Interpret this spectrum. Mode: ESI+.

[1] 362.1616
strong (>30%): 181.049 [C9H9O4+ (C10H15NO2 lost)] 211.074 [C14H11O2+ (C5H13NO4 lost)] 182.051
medium (5-30%): 119.086 [C9H11+] 139.079 163.073 155.070 [C8H11O3+] 225.085 183.079 129.057 [C9H7N+•] 95.049 [C6H7O+] 273.092 [C19H13O2+ (H11NO4 lost)] 103.055 [C8H7+] 179.085 [C14H11+ (C5H13NO6 lost)]
Result: Ion formula probably C19H24NO6+. This scan alone may not settle the call. Eluted at 2.7 min.

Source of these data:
Organism: Homo sapiens
Acquired on: maXis
Preparation in this study: Skin sampled with 50% ethanol-soaked cotton swabs, extracted with 100% methanol, internal standards sulfamethizole and sulfachloropyridazine; reverse-phase C18 LC-MS, ESI positive, maXis Impact HD.
Study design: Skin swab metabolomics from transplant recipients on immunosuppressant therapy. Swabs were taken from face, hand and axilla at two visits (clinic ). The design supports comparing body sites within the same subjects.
Side: Left
Method: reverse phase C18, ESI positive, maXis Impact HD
Material: hand skin swab
Clinical group: transplant recipients, chronic illness
Treatment: immunosuppressant therapy after organ transplant
Extract: methanol 100%
Time: clinic visit
Study: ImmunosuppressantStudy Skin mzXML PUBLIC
